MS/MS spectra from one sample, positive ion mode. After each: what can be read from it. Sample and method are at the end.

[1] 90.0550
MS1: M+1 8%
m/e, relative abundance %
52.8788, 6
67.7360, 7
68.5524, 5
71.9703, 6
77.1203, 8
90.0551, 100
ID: Ion formula C3H8NO2+; adduct and structure open. Possibly formed in the source. It comes off at 445 s. Collision energy 35.

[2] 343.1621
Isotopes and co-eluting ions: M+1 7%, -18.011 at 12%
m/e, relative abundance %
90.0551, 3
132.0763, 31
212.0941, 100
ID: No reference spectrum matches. No confident formula. It comes off at 436 s. Collision energy 35.

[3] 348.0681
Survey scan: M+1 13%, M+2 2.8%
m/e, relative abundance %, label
97.0285, 6, C5H5O2+
136.0613, 100, C5H6N5+ protonated adenine
ID: Likely adenosine 5'-monophosphate, Nc1ncnc2c1ncn2C1OC(COP(=O)(O)O)C(O)C1O (C10H14N5O7P, [M+H]+). Class: Purine nucleotides. (p = 0.78). It comes off at 427 s. Collision energy 35.
Ranked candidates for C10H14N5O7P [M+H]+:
adenosine 5'-monophosphate, Nc1ncnc2c1ncn2C1OC(COP(=O)(O)O)C(O)C1O 0.78
2'-Adenylic acid, Nc1ncnc2c1ncn2C1OC(CO)C(O)C1OP(=O)(O)O 0.04
not listed 0.18

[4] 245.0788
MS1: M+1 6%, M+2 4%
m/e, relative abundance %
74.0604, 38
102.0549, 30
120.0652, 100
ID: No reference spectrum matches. Candidate ion formulas, none certain: C6H17N2O6S+ 0.30. By mass alone: 120.0652 C4H10NO3+, 102.0549 C4H8NO2+, 74.0604 C3H8NO+. It comes off at 415 s. Collision energy 35.

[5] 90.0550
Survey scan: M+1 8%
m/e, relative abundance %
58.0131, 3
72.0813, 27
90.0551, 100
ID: Ion formula C3H8NO2+; adduct and structure open. This scan alone may not settle the call. It comes off at 421 s. Collision energy 35.

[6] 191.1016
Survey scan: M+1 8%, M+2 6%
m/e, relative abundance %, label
59.0497, 3, 
62.0605, 71, C2H8NO+
84.0446, 57, C4H6NO+
102.0552, 3, 
127.0862, 7, C6H11N2O+ (CH2O2 + H2O lost)
128.0702, 74, C6H10NO2+ (CH5NO2 lost)
130.0494, 35, C5H8NO3+ (C2H7NO lost)
145.0973, 3, 
156.0647, 5, C7H10NO3+ (H2O + NH3 lost)
173.0914, 17, C7H13N2O3+ (H2O lost)
174.0754, 100, C7H12NO4+ (NH3 lost)
191.1018, 12, precursor
ID: [M+H]+ of C7H14N2O4; best candidate, uncertain: n5-(2-hydroxyethyl)-l-glutamine, NC(CCC(=O)NCCO)C(=O)O. Class: Carboxylic acids and derivatives. (p = 0.65). It comes off at 405 s. Collision energy 35.
Ranked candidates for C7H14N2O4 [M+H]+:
n5-(2-hydroxyethyl)-l-glutamine, NC(CCC(=O)NCCO)C(=O)O 0.65
2-amino-5-(2-aminoethoxy)-5-oxopentanoic acid, NCCOC(=O)CCC(N)C(=O)O 0.12
not listed 0.23

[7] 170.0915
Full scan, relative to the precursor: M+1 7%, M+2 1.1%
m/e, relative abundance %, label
83.0606, 2, 
109.0759, 14, C6H9N2+ (CH3NO2 lost)
124.0866, 100, C6H10N3+ (CH2O2 lost)
170.0922, 30, precursor
ID: Likely 1-Methyl-L-histidine, Cn1cnc(CC(N)C(=O)O)c1 (C7H11N3O2, [M+H]+). Class: Carboxylic acids and derivatives. (p = 0.79). It comes off at 405 s. Collision energy 35.
Ranked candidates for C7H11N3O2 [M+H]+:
1-Methyl-L-histidine, Cn1cnc(CC(N)C(=O)O)c1 0.79
3-methylhistidine, Cn1cncc1CC(N)C(=O)O 0.04
not listed 0.17

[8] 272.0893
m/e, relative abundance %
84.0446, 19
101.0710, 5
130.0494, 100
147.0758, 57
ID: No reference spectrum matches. Candidate ion formulas, none certain: C7H18N3O6S+ 0.68. If right, neutral C7H17N3O6S, [M+H]+. If C7H18N3O6S+: main product ions: 147.0758 C5H11N2O3+, 130.0494 C5H8NO3+, 101.0710 C4H9N2O+, 84.0446 C4H6NO+. It comes off at 441 s. Collision energy 35.

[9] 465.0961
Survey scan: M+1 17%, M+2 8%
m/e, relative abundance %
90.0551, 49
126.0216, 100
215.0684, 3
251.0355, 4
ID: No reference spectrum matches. Candidate ion formulas, none certain: C13H23N4NaO11P+ 0.46; C19H22N4O6PS+ 0.45. By mass alone: 90.0551 C3H8NO2+. It comes off at 435 s. Collision energy 35.

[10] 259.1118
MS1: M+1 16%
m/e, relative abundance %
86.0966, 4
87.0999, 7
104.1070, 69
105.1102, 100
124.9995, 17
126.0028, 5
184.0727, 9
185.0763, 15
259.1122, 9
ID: Ion formula C8H21NO6P+; adduct and structure open. The selected precursor is its M+1 isotope peak. It comes off at 442 s. Collision energy 35.

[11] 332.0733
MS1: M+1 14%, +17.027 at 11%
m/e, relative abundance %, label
81.0336, 11, C5H5O+
136.0613, 100, C5H6N5+
212.0936, 7, 
213.0970, 10, C8H13N4O3+
244.1325, 7, 
ID: [M+H]+ of C10H14N5O6P; best candidate, uncertain: Deoxyadenosine monophosphate, Nc1ncnc2c1ncn2C1CC(O)C(COP(=O)(O)O)O1. Class: Purine nucleotides. (p = 0.68). It comes off at 396 s. Collision energy 35.
Ranked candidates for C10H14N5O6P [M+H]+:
Deoxyadenosine monophosphate, Nc1ncnc2c1ncn2C1CC(O)C(COP(=O)(O)O)O1 0.68
Nc1ncc2ncn(C3CC(O)C(COP(=O)(O)O)O3)c2n1 0.03
not listed 0.29

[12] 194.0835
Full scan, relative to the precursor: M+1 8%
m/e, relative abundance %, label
59.0495, 1, 
71.0732, 4, 
72.0812, 52, C4H10N+
123.0107, 28, C3H7O3S+ (C4H9N lost)
135.0436, 10, 
135.1165, 3, 
141.0213, 6, 
147.0801, 9, 
167.9866, 1, 
194.0839, 100, precursor
ID: Tentative composition C7H16NO3S+. (p = 0.77). It comes off at 421 s. Collision energy 35.

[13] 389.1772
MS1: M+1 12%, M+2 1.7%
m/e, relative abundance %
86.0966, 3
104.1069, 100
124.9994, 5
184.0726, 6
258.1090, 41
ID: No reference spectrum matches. Candidate ion formulas, none certain: C17H26N4NaO5+ 0.11. By mass alone: 104.1069 C5H14NO+. It comes off at 433 s. Collision energy 35.

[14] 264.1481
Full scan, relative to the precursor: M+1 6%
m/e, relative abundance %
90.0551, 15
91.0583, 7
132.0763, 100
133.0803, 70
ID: Ion formula C8H19N6O4+; adduct and structure open. The selected precursor is its M+1 isotope peak. (p = 0.98). It comes off at 439 s. Collision energy 35.

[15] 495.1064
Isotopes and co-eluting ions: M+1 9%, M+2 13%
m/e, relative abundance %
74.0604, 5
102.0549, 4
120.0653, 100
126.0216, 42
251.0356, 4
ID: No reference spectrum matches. Candidate ion formulas, none certain: C17H23N2O15+ 0.72. If right, neutral C17H22N2O15, [M+H]+. If C17H23N2O15+: peaks explained: 120.0653 C4H10NO3+, 102.0549 C4H8NO2+, 74.0604 C3H8NO+. It comes off at 418 s. Collision energy 35.

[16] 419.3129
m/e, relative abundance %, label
50.9023, 4, 
57.0705, 19, C4H9+
71.0859, 63, C5H11+
85.1014, 29, C6H13+
93.0578, 4, 
130.0501, 4, 
149.0229, 100, C8H5O3+
151.0481, 6, 
167.0326, 5, C8H7O4+
169.0580, 20, 
202.0887, 5, 
210.7615, 5, 
328.8308, 5, 
ID: C26H43O4+; most likely C26H42O4 as [M+H]+. No structure assigned. Class: Benzene and substituted derivatives. (p = 0.96). It comes off at 445 s. Collision energy 35.
Ranked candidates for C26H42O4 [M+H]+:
Diisononyl phthalate, CC(C)CCCCCCOC(=O)c1ccccc1C(=O)OCCCCCCC(C)C 0.30
Bis(3,5,5-trimethylhexyl) phthalate, CC(CCOC(=O)c1ccccc1C(=O)OCCC(C)CC(C)(C)C)CC(C)(C)C 0.05
bis(2,4-dimethylheptyl) benzene-1,2-dicarboxylate, CCCC(C)CC(C)COC(=O)c1ccccc1C(=O)OCC(C)CC(C)CCC 0.03
not listed 0.62

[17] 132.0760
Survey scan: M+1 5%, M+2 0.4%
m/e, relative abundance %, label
87.0556, 2, 
90.0551, 100, C3H8NO2+ (CH2N2 lost)
114.0660, 3, 
132.0763, 91, precursor
ID: Likely Creatine, CN(CC(=O)O)C(=N)N (C4H9N3O2, [M+H]+). Class: Carboxylic acids and derivatives. (p = 0.85). It comes off at 448 s. Collision energy 35.
Ranked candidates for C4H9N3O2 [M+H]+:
Creatine, CN(CC(=O)O)C(=N)N 0.85
not listed 0.15

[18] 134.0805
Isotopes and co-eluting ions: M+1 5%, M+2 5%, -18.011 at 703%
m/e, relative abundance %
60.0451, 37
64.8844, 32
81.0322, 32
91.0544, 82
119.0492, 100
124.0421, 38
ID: Tentative composition C5H12NO3+. Some main peaks are unassigned, so the spectrum may be mixed. It comes off at 408 s. Collision energy 35.

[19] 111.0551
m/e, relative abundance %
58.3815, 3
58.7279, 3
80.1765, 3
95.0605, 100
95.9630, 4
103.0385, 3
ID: Tentative composition C5H7N2O+. It comes off at 402 s. Collision energy 35.

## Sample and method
Source: Mus musculus
MS platform: Thermo Q Exactive Orbitrap
Genotype: wild type dam
Time: embryonic day 15
Material: fetal brain
Health: normal pregnancy (euglycemic)
Treatment: 13C-glucose infusion of dam for 3 hours
This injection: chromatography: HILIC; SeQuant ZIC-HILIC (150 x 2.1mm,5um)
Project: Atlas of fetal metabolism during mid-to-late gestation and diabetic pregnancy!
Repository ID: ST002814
